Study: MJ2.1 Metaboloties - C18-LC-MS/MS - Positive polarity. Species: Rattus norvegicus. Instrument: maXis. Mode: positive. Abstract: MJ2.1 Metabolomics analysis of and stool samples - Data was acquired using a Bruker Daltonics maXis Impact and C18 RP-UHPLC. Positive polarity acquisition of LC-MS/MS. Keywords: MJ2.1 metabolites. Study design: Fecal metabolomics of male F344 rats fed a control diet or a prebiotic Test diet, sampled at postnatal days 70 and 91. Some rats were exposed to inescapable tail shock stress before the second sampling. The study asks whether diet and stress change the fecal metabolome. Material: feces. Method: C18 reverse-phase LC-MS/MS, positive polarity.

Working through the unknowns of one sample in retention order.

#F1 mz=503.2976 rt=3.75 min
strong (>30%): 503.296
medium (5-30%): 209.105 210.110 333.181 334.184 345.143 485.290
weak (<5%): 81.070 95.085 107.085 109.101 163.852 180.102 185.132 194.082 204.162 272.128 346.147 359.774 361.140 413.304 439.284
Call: The ion is C27H44NaO7+. This scan alone may not settle the call.

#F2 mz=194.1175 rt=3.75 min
strong (>30%): 135.044 [C8H7O2+ (C3H9N lost)] 194.117 [precursor]
medium (5-30%): 58.066 [C3H8N+]
weak (<5%): 52.961 81.070 105.070 107.049 109.959 111.044 133.087 136.047 149.060 170.973
Call: [M]+ of C11H16NO2; best candidate, uncertain: (4-carboxyphenyl)methyl-trimethylazanium, C[N+](C)(C)Cc1ccc(C(=O)O)cc1. (p = 0.58).
Structure candidates for C11H16NO2 [M]+, most likely first: (4-carboxyphenyl)methyl-trimethylazanium, C[N+](C)(C)Cc1ccc(C(=O)O)cc1: 58%; (3-carboxyphenyl)methyl-trimethylazanium, C[N+](C)(C)Cc1cccc(C(=O)O)c1: 6%; other: 36%

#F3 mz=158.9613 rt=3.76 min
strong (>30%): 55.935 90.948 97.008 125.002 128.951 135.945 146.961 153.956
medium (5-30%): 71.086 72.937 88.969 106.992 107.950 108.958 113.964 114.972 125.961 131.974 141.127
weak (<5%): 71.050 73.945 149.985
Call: Reads as inorganic or metal-containing ion. (p = 0.80)

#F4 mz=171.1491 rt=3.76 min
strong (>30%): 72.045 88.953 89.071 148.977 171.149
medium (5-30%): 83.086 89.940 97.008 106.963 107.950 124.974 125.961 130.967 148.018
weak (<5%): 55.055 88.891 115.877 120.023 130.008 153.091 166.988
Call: The ion is C9H19N2O+.

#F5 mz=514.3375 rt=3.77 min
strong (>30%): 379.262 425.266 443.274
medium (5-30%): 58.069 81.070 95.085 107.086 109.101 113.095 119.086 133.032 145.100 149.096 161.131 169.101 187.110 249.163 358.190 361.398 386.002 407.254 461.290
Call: Ion C27H48NO8+, likely [M+NH4]+ of C27H44O8; structure open.

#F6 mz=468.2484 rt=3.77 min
strong (>30%): 168.102 [C9H14NO2+] 180.102 [C10H14NO2+] 194.105 [C10H14N2O2+•] 343.165 [C19H23N2O4+] 468.249 [precursor]
medium (5-30%): 81.070 [C6H9+] 83.085 [C6H11+] 95.085 [C7H11+] 99.080 [C6H11O+] 107.086 [C8H11+] 108.081 [C7H10N+] 109.101 [C8H13+] 120.081 [C8H10N+] 121.101 [C9H13+] 157.101 [C12H13+] 297.159 [C18H21N2O2+] 321.181 [C17H25N2O4+] 325.154 [C19H21N2O3+] 344.171 395.292 413.305 414.311
Call: Tentative composition C26H34N3O5+. (p = 0.77)

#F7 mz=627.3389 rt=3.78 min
strong (>30%): 377.171 [C19H25N2O6+] 502.255 [C26H36N3O7+]
medium (5-30%): 180.102 [C10H14NO2+] 344.174 359.160 [C19H23N2O5+] 378.172 466.233 [C26H32N3O5+] 484.242 591.313
weak (<5%): 83.086 126.091 [C7H12NO+] 246.907 289.152 299.138 301.154 319.167 377.219 424.222 503.256 516.233 534.009 609.327
Call: Tentative composition C33H47N4O8+. (p = 0.63)

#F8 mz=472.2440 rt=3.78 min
strong (>30%): 180.102 [C10H14NO2+]
medium (5-30%): 181.105 303.170 [C17H23N2O3+] 347.161 [C18H23N2O5+]
weak (<5%): 124.076 [C7H10NO+] 166.087 168.066 [C8H10NO3+] 304.174 348.164 472.242 [precursor]
Call: Tentative composition C25H34N3O6+. Another ion of the same compound would help confirm this. (p = 0.61)

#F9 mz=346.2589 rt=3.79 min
strong (>30%): 60.045 [C2H6NO+]
medium (5-30%): 160.133 [C8H18NO2+] 173.117 [C9H17O3+] 232.155 [C11H22NO4+] 346.259 [precursor]
weak (<5%): 71.086 95.086 99.080 105.070 109.101 121.101 125.096 139.111 [C9H15O+] 142.123 155.107 159.117 196.134 211.132 214.144 283.205 293.211 329.210
Call: Tentative composition C18H36NO5+. This scan alone may not settle the call. (p = 0.89)

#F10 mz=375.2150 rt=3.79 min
strong (>30%): 232.094 357.204 [C20H30NaO4+ (H2O lost)] 375.215 [precursor]
medium (5-30%): 62.060 81.070 [C6H9+] 95.085 [C7H11+] 105.070 [C8H9+] 133.101 [C10H13+] 135.116 [C10H15+] 145.101 [C11H13+] 157.101 [C12H13+] 159.117 [C12H15+] 185.132 [C14H17+] 209.130 297.183 [C18H26NaO2+ (C2H6O3 lost)] 315.195 [C20H27O3+ (H5NaO2 lost)] 321.221 333.206 [C20H29O4+ (H3NaO lost)] 339.193 339.232 357.243 358.208
Call: Tentative composition C20H32NaO5+. This scan alone may not settle the call. (p = 0.69).
Structure candidates for C20H32O5 [M+Na]+, most likely first: PGI2, CCCCCC(O)C=CC1C(O)CC2OC(=CCCCC(=O)O)CC21: 8%; PGD2 (LMFA03010004), CCCCCC(O)C=CC1C(=O)CC(O)C1CC=CCCCC(=O)O: 4%; other: 88%

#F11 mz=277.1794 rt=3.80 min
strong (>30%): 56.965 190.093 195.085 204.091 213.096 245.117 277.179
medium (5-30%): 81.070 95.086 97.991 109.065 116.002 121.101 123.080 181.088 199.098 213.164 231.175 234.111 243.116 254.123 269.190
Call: The ion is C17H25O3+. This scan alone may not settle the call. Much of the strong signal is not assigned to this ion.

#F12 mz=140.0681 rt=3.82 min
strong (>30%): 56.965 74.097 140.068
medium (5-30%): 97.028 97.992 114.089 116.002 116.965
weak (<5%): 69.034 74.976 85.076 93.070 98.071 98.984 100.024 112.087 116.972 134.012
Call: Not annotated.

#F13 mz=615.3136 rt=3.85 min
strong (>30%): 148.073 [C7H11NNaO+] 190.083 202.084 [C10H13NNaO2+] 325.151 492.245 [C26H35N3NaO5+] 615.313 [precursor]
medium (5-30%): 140.068 [C5H11NNaO2+] 146.057 [C7H9NNaO+] 150.006 214.754 281.163 [C16H22N2NaO+] 313.151 [C13H21N4O5+] 315.167 322.158 [C22H21NNa+] 327.169 365.147 [C19H22N2NaO4+] 366.155 [C19H23N2NaO4+•] 367.161 [C16H23N4O6+] 490.230 [C26H33N3NaO5+] 491.237 571.318
Call: [M+Na]+ of C33H44N4O6; best candidate, uncertain: Urobilinogen, CCC1=C(C)C(Cc2[nH]c(Cc3[nH]c(CC4NC(=O)C(C)=C4CC)c(C)c3CCC(=O)O)c(CCC(=O)O)c2C)NC1=O. (p = 0.68).
Structure candidates for C33H44N4O6 [M+Na]+, most likely first: Urobilinogen, CCC1=C(C)C(Cc2[nH]c(Cc3[nH]c(CC4NC(=O)C(C)=C4CC)c(C)c3CCC(=O)O)c(CCC(=O)O)c2C)NC1=O: 68%; CCC1=C(C)C(Cc2[nH]c(Cc3[nH]c(CC4NC(=O)C(CC)=C4C)c(C)c3CCC(=O)O)c(CCC(=O)O)c2C)NC1=O: 8%; other: 24%

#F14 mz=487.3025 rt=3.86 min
strong (>30%): 487.303 [precursor]
medium (5-30%): 180.102
weak (<5%): 81.070 [C6H9+] 93.070 [C7H9+] 95.086 [C7H11+] 105.070 [C8H9+] 107.086 [C8H11+] 109.101 [C8H13+] 111.081 [C7H11O+] 119.086 [C9H11+] 121.101 [C9H13+] 135.117 [C10H15+] 140.069 145.101 [C11H13+] 147.117 [C11H15+] 157.102 159.117 [C12H15+] 173.133 [C13H17+] 185.131 301.154 361.178 469.289
Call: Tentative composition C27H44NaO6+. (p = 0.68).
Structure candidates for C27H44O6 [M+Na]+, most likely first: Ecdysone, CC(C(O)CCC(C)(C)O)C1CCC2(O)C3=CC(=O)C4CC(O)C(O)CC4(C)C3CCC12C: 26%; other: 74%

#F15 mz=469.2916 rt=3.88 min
strong (>30%): 345.181 469.293 [precursor]
medium (5-30%): 69.070 [C5H9+] 79.054 [C6H7+] 81.070 [C6H9+] 83.086 [C6H11+] 89.060 95.085 [C7H11+] 105.070 [C8H9+] 107.085 [C8H11+] 109.101 [C8H13+] 121.101 [C9H13+] 126.091 131.086 [C10H11+] 145.101 [C11H13+] 180.102 225.164 [C17H21+] 285.159 344.174 345.144
weak (<5%): 157.101 [C12H13+] 161.095 [C11H13O+]
Call: The ion is C27H42NaO5+. Another ion of the same compound would help confirm this. (p = 0.95)

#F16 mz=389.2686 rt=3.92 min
strong (>30%): 353.248 [C24H33O2+ (2 H2O lost)] 371.259 [C24H35O3+ (H2O lost)]
medium (5-30%): 81.070 [C6H9+] 93.070 [C7H9+] 95.085 [C7H11+] 105.070 [C8H9+] 107.086 [C8H11+] 109.101 [C8H13+] 119.086 [C9H11+] 121.101 [C9H13+] 133.101 [C10H13+] 145.102 [C11H13+] 147.117 [C11H15+] 157.101 [C12H13+] 159.117 [C12H15+] 161.132 [C12H17+] 171.117 [C13H15+] 173.132 [C13H17+] 201.164 [C15H21+] 335.236 [C24H31O+ (3 H2O lost)] 372.262 389.274
Call: [M+H-2H2O]+ of C24H40O6; probably CC(CCC(=O)O)C1CCC2C3C(O)C(O)C4CC(O)CCC4(C)C3CC(O)C12C or a near isomer. (p = 0.82).
Structure candidates, most likely first: 3beta,7alpha,12alpha-Trihydroxychol-5-en-24-oic Acid, CC(CCC(=O)O)C1CCC2C3C(O)C=C4CC(O)CCC4(C)C3CC(O)C12C as [M+H-H2O]+: 11%; CC(CCC(=O)O)C1CCC2C3C(O)C(O)C4CC(O)CCC4(C)C3CC(O)C12C as [M+H-2H2O]+: 5%; CC(CCC(=O)O)C1CCC2C3C(=O)C(O)C4CC(O)CCC4(C)C3CCC12C as [M+H-H2O]+: 4%; other: 80%

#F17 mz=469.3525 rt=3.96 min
strong (>30%): 81.070 [C6H9+] 85.065 [C5H9O+] 95.085 [C7H11+] 107.085 [C8H11+] 121.101 [C9H13+] 125.096 [C8H13O+] 147.117 [C11H15+] 159.117 [C12H15+] 251.179 [C19H23+] 253.195 [C19H25+] 269.190 281.225 345.144 379.301 [C27H39O+ (H10O5 lost)] 397.310 [C27H41O2+ (H8O4 lost)] 415.320 [C27H43O3+ (3 H2O lost)]
medium (5-30%): 69.070 [C5H9+] 99.081 [C6H11O+] 109.101 [C8H13+] 119.086 [C9H11+] 209.133 [C16H17+] 299.235
Call: Tentative composition C27H49O6+. Another ion of the same compound would help confirm this. (p = 0.52)

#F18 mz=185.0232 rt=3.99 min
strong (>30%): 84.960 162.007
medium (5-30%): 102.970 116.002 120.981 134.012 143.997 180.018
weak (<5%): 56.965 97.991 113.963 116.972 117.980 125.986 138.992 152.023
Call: Likely calcium adduct ion: CaC5H9N2O3+. (p = 0.93)

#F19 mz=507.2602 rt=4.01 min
strong (>30%): 171.092 [C11H11N2+] 180.102 [C10H14NO2+] 309.159 [C19H21N2O2+]
medium (5-30%): 83.086 [C6H11+] 126.091 [C7H12NO+] 154.065 [C11H8N+] 172.095 178.086 [C10H12NO2+] 203.081 [C11H11N2O2+] 215.081 [C12H11N2O2+] 235.123 [C16H15N2+] 249.138 [C17H17N2+] 307.143 308.150 [C16H22NO5+] 382.176 [C21H24N3O4+] 434.244 [C26H32N3O3+ (C2H3NO2 lost)] 507.259 [precursor]
weak (<5%): 166.086 [C9H12NO2+] 169.076 [C11H9N2+] 305.186 [C17H25N2O3+] 433.236 483.224
Call: Tentative composition C28H35N4O5+. (p = 0.54)

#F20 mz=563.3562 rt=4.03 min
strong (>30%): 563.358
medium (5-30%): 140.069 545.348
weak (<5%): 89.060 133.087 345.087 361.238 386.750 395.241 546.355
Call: Tentative composition C30H52NaO8+. This scan alone may not settle the call.

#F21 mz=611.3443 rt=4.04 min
strong (>30%): 303.170 [C17H23N2O3+]
medium (5-30%): 180.102 [C10H14NO2+] 304.173 344.173 468.247 [C26H34N3O5+] 593.333 [C33H45N4O6+ (H2O lost)] 611.345 [precursor]
weak (<5%): 164.071 166.086 301.154 305.184 343.164 361.174 469.253 486.257
Call: Ion C33H47N4O7+, likely [M+H]+ of C33H46N4O7; structure open. Class: Tetrapyrroles and derivatives. (p = 0.86)

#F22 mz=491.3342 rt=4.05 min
strong (>30%): 491.335 [precursor]
medium (5-30%): 81.070 [C6H9+] 93.070 [C7H9+] 95.085 [C7H11+] 107.085 [C8H11+] 109.101 [C8H13+] 121.101 [C9H13+] 123.117 [C9H15+] 140.068 145.101 [C11H13+] 147.117 [C11H15+] 149.096 [C10H13O+] 159.117 [C12H15+] 463.239
weak (<5%): 105.070 [C8H9+] 119.086 [C9H11+] 123.081 [C8H11O+] 125.096 [C8H13O+] 133.101 [C10H13+] 135.117 [C10H15+] 149.132 [C11H17+] 180.102
Call: Tentative composition C27H48NaO6+. (p = 0.50)
